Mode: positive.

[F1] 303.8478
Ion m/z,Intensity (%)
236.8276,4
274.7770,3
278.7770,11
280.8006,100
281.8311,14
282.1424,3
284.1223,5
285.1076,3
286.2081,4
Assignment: Reads as inorganic or metal-containing ion. (p = 0.65). Retention time: 1125 s.

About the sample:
Organism or sample type: Fungi
Mass spectrometer: amaZon X
Preparation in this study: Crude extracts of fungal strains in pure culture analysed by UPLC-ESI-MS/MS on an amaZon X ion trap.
Material: crude extract of pure fungal culture
Method: UPLC-ESI-MS/MS, amaZon X
Setting: root endosphere isolate
Project: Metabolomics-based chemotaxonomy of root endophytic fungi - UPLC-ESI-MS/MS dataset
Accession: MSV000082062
